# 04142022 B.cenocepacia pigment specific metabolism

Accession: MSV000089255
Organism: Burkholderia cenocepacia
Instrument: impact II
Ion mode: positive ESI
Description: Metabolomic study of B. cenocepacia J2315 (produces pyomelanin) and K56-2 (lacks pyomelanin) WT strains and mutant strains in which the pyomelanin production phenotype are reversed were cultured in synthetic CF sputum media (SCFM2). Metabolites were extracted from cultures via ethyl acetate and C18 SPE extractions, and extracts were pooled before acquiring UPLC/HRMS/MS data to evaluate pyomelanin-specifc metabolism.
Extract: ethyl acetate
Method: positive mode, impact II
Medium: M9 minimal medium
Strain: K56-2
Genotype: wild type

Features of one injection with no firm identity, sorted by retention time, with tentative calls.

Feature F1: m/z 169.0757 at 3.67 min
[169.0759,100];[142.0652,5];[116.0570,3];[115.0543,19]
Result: Tentatively Norharman, c1ccc2c(c1)[nH]c1cnccc12 or a related isomer (C11H8N2, [M+H]+). (p = 0.53).
Ranked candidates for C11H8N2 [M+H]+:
0.47 Norharman, c1ccc2c(c1)[nH]c1cnccc12
0.04 5-Carboline, c1ccc2c(c1)[nH]c1ccncc12
0.49 something else
Peak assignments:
m/z 169.0759 precursor
m/z 142.0652 C10H8N+ (loss of HCN)
m/z 115.0543 C9H7+ (loss of C2H2N2)

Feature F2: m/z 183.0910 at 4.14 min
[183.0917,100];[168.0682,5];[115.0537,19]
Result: Likely Harman, Cc1nccc2c1[nH]c1ccccc12 (C12H10N2, [M+H]+). (p = 0.74).
Ranked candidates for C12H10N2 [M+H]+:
0.74 Harman, Cc1nccc2c1[nH]c1ccccc12
0.26 something else
Peak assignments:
m/z 183.0917 precursor
m/z 168.0682 C11H8N2+•
m/z 115.0537 C9H7+ (loss of C3H4N2)

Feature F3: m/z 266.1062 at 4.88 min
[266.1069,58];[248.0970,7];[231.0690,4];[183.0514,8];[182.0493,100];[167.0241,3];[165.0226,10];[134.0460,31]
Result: Likely CSc1nc(NCC=C(C)CO)c2[nH]cnc2n1 (C11H15N5OS, [M+H]+). Class: Imidazopyrimidines. (p = 0.73).
Ranked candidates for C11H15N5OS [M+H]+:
0.73 CSc1nc(NCC=C(C)CO)c2[nH]cnc2n1
0.27 something else
Peak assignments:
m/z 266.1069 precursor
m/z 248.0970 C11H14N5S+ (loss of H2O)
m/z 182.0493 C6H8N5S+ from *Nc1nc(SC)nc2nc[nH]c12
m/z 165.0226 C6H5N4S+ from *c1nc(SC)nc2nc[nH]c12
m/z 134.0460 C5H4N5+

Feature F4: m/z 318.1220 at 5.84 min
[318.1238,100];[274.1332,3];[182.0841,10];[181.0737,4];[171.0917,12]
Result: Best ion formula, uncertain: C19H16N3O2+. (p = 0.75).
Peak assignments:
m/z 318.1238 precursor
m/z 274.1332 C18H16N3+ (loss of CO2)
m/z 182.0841 C12H10N2+•
m/z 171.0917 C11H11N2+

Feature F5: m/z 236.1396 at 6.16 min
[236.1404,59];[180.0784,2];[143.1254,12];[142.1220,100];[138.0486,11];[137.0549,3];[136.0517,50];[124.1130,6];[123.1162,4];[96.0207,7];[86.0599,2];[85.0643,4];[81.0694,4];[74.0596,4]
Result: Formula candidates: C12H18N3O2+ 0.09.

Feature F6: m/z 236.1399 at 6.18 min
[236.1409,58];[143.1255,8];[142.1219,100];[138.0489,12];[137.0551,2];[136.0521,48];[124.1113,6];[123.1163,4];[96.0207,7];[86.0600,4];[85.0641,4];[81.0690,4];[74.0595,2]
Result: Fragments with one fitting formula: 124.1113 C8H14N+. Formula candidates: C12H18N3O2+ 0.11.

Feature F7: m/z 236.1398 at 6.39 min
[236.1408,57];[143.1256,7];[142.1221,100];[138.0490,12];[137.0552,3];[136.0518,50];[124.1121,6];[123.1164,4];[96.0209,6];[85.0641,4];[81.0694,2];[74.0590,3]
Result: Fragments with one fitting formula: 124.1121 C8H14N+. Formula candidates: C12H18N3O2+ 0.11.

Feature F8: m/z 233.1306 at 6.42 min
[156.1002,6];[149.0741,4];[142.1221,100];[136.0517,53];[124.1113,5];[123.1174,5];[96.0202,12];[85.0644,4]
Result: Best ion formula, uncertain: C10H21N2O2S+. The call may need more than this one scan. (p = 0.66).
Peak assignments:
m/z 142.1221 C8H16NO+ (loss of C2H5NOS)
m/z 124.1113 C8H14N+
m/z 123.1174 C9H15+
m/z 96.0202 C5H4O2+•

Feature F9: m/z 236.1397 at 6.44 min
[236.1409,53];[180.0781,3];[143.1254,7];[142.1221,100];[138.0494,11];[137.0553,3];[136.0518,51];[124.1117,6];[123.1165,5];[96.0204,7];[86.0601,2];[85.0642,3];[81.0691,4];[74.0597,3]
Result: Fragments with one fitting formula: 124.1117 C8H14N+. Formula candidates: C12H18N3O2+ 0.12.

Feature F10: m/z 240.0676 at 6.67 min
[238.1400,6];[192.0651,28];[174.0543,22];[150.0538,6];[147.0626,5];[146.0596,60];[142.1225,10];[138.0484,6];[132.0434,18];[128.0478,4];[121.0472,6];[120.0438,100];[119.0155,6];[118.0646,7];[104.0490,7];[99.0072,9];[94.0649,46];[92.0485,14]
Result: Tentatively Thiobutacin, CSC(CC(=O)c1ccccc1N)C(=O)O (C11H13NO3S, [M+H]+). (p = 0.69).
Ranked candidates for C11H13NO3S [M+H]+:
0.69 Thiobutacin, CSC(CC(=O)c1ccccc1N)C(=O)O
0.06 4-anilino-2-methylsulfanyl-4-oxobutanoic acid, CSC(CC(=O)Nc1ccccc1)C(=O)O
0.25 something else
Peak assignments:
m/z 192.0651 C10H10NO3+ (loss of CH4S)
m/z 174.0543 C10H8NO2+ (loss of CH6OS)
m/z 150.0538 C8H8NO2+ (loss of C3H6OS)
m/z 146.0596 C9H8NO+ (loss of C2H6O2S)
m/z 132.0434 C8H6NO+
m/z 120.0438 C7H6NO+
m/z 119.0155 C4H7O2S+
m/z 118.0646 C8H8N+
m/z 104.0490 C7H6N+
m/z 99.0072 C4H3O3+
m/z 94.0649 C6H8N+
m/z 92.0485 C6H6N+

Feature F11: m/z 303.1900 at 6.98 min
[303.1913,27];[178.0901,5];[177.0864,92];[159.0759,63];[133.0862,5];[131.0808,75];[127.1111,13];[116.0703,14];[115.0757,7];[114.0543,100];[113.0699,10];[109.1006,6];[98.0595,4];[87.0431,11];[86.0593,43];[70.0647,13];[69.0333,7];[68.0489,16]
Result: Ion C14H27N2O5+, likely [M+H]+ of C14H26N2O5; structure open. Class: Carboxylic acids and derivatives. (p = 0.86).
Peak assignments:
m/z 303.1913 precursor
m/z 177.0864 C6H13N2O4+
m/z 159.0759 C6H11N2O3+
m/z 131.0808 C5H11N2O2+
m/z 127.1111 C8H15O+
m/z 116.0703 C5H10NO2+
m/z 115.0757 C6H11O2+
m/z 114.0543 C5H8NO2+
m/z 113.0699 C5H9N2O+
m/z 109.1006 C8H13+
m/z 87.0431 C4H7O2+
m/z 86.0593 C4H8NO+
m/z 70.0647 C4H8N+
m/z 69.0333 C4H5O+
m/z 68.0489 C4H6N+

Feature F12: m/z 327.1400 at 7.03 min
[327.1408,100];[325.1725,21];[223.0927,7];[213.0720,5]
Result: Ion formula C14H24NaO7+; adduct and structure open. A better scan would help confirm this.

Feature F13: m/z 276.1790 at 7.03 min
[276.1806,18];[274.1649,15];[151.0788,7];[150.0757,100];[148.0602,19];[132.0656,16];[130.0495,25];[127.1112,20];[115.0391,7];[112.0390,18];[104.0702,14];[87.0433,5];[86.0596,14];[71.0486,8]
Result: Best ion formula, uncertain: C13H26NO5+. (p = 0.82).
Peak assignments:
m/z 276.1806 precursor
m/z 150.0757 C5H12NO4+
m/z 148.0602 C5H10NO4+
m/z 132.0656 C5H10NO3+
m/z 130.0495 C5H8NO3+
m/z 127.1112 C8H15O+
m/z 115.0391 C5H7O3+
m/z 112.0390 C5H6NO2+
m/z 104.0702 C4H10NO2+
m/z 87.0433 C4H7O2+
m/z 86.0596 C4H8NO+
m/z 71.0486 C4H7O+

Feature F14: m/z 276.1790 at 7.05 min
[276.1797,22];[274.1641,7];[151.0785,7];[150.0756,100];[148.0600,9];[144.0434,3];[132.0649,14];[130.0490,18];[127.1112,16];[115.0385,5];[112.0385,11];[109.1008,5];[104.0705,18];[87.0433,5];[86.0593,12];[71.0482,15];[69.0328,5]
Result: Best ion formula, uncertain: C13H26NO5+. (p = 0.82).
Peak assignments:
m/z 276.1797 precursor
m/z 150.0756 C5H12NO4+
m/z 148.0600 C5H10NO4+
m/z 132.0649 C5H10NO3+
m/z 130.0490 C5H8NO3+
m/z 127.1112 C8H15O+
m/z 115.0385 C5H7O3+
m/z 112.0385 C5H6NO2+
m/z 109.1008 C8H13+
m/z 104.0705 C4H10NO2+
m/z 87.0433 C4H7O2+
m/z 86.0593 C4H8NO+
m/z 71.0482 C4H7O+
m/z 69.0328 C4H5O+

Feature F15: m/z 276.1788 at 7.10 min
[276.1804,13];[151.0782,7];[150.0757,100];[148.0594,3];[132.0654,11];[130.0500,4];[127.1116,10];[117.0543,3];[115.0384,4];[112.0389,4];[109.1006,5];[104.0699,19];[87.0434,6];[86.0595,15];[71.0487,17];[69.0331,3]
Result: Best ion formula, uncertain: C13H26NO5+. (p = 0.82).
Peak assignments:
m/z 276.1804 precursor
m/z 150.0757 C5H12NO4+
m/z 132.0654 C5H10NO3+
m/z 127.1116 C8H15O+
m/z 109.1006 C8H13+
m/z 104.0699 C4H10NO2+
m/z 87.0434 C4H7O2+
m/z 86.0595 C4H8NO+
m/z 71.0487 C4H7O+

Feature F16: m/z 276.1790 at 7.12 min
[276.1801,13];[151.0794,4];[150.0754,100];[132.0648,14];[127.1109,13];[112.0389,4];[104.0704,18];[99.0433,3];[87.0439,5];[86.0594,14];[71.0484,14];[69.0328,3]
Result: Best ion formula, uncertain: C13H26NO5+. (p = 0.82).
Peak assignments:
m/z 276.1801 precursor
m/z 150.0754 C5H12NO4+
m/z 132.0648 C5H10NO3+
m/z 127.1109 C8H15O+
m/z 112.0389 C5H6NO2+
m/z 104.0704 C4H10NO2+
m/z 87.0439 C4H7O2+
m/z 86.0594 C4H8NO+
m/z 71.0484 C4H7O+

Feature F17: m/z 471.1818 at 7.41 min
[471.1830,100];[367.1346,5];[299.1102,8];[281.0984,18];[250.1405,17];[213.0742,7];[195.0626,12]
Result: Likely CC(O)CC(=O)OC(C)CC(=O)OC(C)CC(=O)OC(C)CC(=O)OC(C)CC(=O)O (C20H32O11, [M+Na]+). Class: Carboxylic acids and derivatives. (p = 0.75).
Ranked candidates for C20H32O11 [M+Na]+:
0.75 CC(O)CC(=O)OC(C)CC(=O)OC(C)CC(=O)OC(C)CC(=O)OC(C)CC(=O)O
0.25 something else
Peak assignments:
m/z 471.1830 precursor
m/z 367.1346 C16H24NaO8+
m/z 281.0984 C12H18NaO6+
m/z 213.0742 C10H13O5+
m/z 195.0626 C8H12NaO4+

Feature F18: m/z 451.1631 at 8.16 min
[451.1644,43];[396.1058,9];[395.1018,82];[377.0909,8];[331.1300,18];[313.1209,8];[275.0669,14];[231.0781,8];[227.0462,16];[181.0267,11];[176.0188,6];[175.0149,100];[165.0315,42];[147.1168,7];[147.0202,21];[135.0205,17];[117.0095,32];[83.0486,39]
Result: Best ion formula, uncertain: C19H33O8P2+. (p = 0.61).
Peak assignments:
m/z 451.1644 precursor
m/z 395.1018 C15H25O8P2+ (loss of C4H8)
m/z 377.0909 C15H23O7P2+ (loss of C4H10O)
m/z 313.1209 C15H22O5P+
m/z 231.0781 C10H16O4P+
m/z 227.0462 C10H12O4P+
m/z 175.0149 C6H8O4P+
m/z 165.0315 C5H10O4P+
m/z 147.1168 C11H15+
m/z 147.0202 C5H8O3P+
m/z 135.0205 C4H8O3P+
m/z 83.0486 C5H7O+

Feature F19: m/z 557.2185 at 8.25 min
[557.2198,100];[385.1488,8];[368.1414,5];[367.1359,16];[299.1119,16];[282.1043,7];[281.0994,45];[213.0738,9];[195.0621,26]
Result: Likely CC(O)CC(=O)OC(C)CC(=O)OC(C)CC(=O)OC(C)CC(=O)OC(C)CC(=O)OC(C)CC(=O)O (C24H38O13, [M+Na]+). Class: Carboxylic acids and derivatives. (p = 0.78).
Ranked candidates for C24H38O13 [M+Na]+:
0.78 CC(O)CC(=O)OC(C)CC(=O)OC(C)CC(=O)OC(C)CC(=O)OC(C)CC(=O)OC(C)CC(=O)O
0.22 something else
Peak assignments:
m/z 557.2198 precursor
m/z 385.1488 C18H25O9+
m/z 299.1119 C14H19O7+
m/z 281.0994 C12H18NaO6+
m/z 213.0738 C8H14NaO5+
m/z 195.0621 C8H12NaO4+

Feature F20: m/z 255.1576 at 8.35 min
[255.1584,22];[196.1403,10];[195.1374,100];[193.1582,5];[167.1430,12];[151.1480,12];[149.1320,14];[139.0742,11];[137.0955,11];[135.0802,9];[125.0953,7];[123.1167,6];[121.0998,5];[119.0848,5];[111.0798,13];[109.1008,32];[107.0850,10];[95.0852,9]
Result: Ion C14H23O4+, likely [M+H]+ of C14H22O4; structure open. (p = 0.89).
Peak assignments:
m/z 255.1584 precursor
m/z 195.1374 C12H19O2+ (loss of C2H4O2)
m/z 193.1582 C13H21O+ (loss of CH2O3)
m/z 167.1430 C11H19O+ (loss of C3H4O3)
m/z 151.1480 C11H19+
m/z 149.1320 C11H17+
m/z 139.0742 C8H11O2+
m/z 137.0955 C9H13O+
m/z 135.0802 C9H11O+
m/z 125.0953 C8H13O+
m/z 123.1167 C9H15+
m/z 119.0848 C9H11+
m/z 111.0798 C7H11O+
m/z 109.1008 C8H13+
m/z 107.0850 C8H11+
m/z 95.0852 C7H11+

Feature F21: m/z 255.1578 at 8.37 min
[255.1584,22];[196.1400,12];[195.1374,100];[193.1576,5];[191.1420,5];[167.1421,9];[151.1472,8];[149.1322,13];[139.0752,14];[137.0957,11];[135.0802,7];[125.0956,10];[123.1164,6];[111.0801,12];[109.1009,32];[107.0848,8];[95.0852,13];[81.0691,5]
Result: Ion C14H23O4+, likely [M+H]+ of C14H22O4; structure open. (p = 0.90).
Peak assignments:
m/z 255.1584 precursor
m/z 195.1374 C12H19O2+ (loss of C2H4O2)
m/z 193.1576 C13H21O+ (loss of CH2O3)
m/z 191.1420 C13H19O+ (loss of CH2O2 + H2O)
m/z 167.1421 C11H19O+ (loss of C3H4O3)
m/z 151.1472 C11H19+
m/z 149.1322 C11H17+
m/z 139.0752 C8H11O2+
m/z 137.0957 C9H13O+
m/z 135.0802 C9H11O+
m/z 125.0956 C8H13O+
m/z 123.1164 C9H15+
m/z 111.0801 C7H11O+
m/z 109.1009 C8H13+
m/z 107.0848 C8H11+
m/z 95.0852 C7H11+
m/z 81.0691 C6H9+

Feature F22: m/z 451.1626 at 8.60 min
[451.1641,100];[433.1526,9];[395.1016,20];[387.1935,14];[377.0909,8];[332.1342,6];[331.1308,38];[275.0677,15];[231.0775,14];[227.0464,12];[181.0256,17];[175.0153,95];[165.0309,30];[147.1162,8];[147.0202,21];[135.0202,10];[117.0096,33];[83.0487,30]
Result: Best ion formula, uncertain: C19H33O8P2+. (p = 0.61).
Peak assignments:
m/z 451.1641 precursor
m/z 433.1526 C19H31O7P2+ (loss of H2O)
m/z 395.1016 C15H25O8P2+ (loss of C4H8)
m/z 377.0909 C15H23O7P2+ (loss of C4H10O)
m/z 231.0775 C10H16O4P+
m/z 227.0464 C10H12O4P+
m/z 181.0256 C5H10O5P+
m/z 175.0153 C6H8O4P+
m/z 165.0309 C5H10O4P+
m/z 147.1162 C11H15+
m/z 147.0202 C5H8O3P+
m/z 135.0202 C4H8O3P+
m/z 83.0487 C5H7O+

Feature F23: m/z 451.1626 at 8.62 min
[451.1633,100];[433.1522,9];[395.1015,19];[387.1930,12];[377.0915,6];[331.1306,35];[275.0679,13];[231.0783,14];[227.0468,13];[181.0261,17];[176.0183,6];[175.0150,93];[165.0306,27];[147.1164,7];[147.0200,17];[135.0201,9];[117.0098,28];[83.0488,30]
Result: Best ion formula, uncertain: C19H33O8P2+. (p = 0.61).
Peak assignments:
m/z 451.1633 precursor
m/z 433.1522 C19H31O7P2+ (loss of H2O)
m/z 395.1015 C15H25O8P2+ (loss of C4H8)
m/z 377.0915 C15H23O7P2+ (loss of C4H10O)
m/z 231.0783 C10H16O4P+
m/z 227.0468 C10H12O4P+
m/z 181.0261 C5H10O5P+
m/z 175.0150 C6H8O4P+
m/z 165.0306 C5H10O4P+
m/z 147.1164 C11H15+
m/z 147.0200 C5H8O3P+
m/z 135.0201 C4H8O3P+
m/z 83.0488 C5H7O+

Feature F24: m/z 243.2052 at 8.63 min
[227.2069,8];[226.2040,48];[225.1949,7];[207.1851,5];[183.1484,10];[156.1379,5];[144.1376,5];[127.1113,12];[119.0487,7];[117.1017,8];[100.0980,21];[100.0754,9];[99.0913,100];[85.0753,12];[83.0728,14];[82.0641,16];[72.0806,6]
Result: Best ion formula, uncertain: C13H27N2O2+. (p = 0.75).
Peak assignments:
m/z 225.1949 C13H25N2O+ (loss of H2O)
m/z 207.1851 C13H23N2+ (loss of 2 H2O)
m/z 183.1484 C10H19N2O+ (loss of C3H8O)
m/z 156.1379 C9H18NO+ (loss of C4H9NO)
m/z 144.1376 C8H18NO+ (loss of C5H9NO)
m/z 127.1113 C8H15O+
m/z 119.0487 C8H7O+
m/z 117.1017 C5H13N2O+
m/z 100.0754 C5H10NO+
m/z 99.0913 C5H11N2+
m/z 85.0753 C4H9N2+
m/z 82.0641 C5H8N+
m/z 72.0806 C4H10N+

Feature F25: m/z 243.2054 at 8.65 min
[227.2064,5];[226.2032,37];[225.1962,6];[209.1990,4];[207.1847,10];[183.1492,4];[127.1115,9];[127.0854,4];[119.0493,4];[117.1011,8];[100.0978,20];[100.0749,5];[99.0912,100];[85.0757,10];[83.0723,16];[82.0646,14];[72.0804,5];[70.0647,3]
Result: Best ion formula, uncertain: C13H27N2O2+. (p = 0.75).
Peak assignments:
m/z 225.1962 C13H25N2O+ (loss of H2O)
m/z 207.1847 C13H23N2+ (loss of 2 H2O)
m/z 183.1492 C10H19N2O+ (loss of C3H8O)
m/z 127.1115 C8H15O+
m/z 117.1011 C5H13N2O+
m/z 100.0749 C5H10NO+
m/z 99.0912 C5H11N2+
m/z 85.0757 C4H9N2+
m/z 82.0646 C5H8N+
m/z 72.0804 C4H10N+
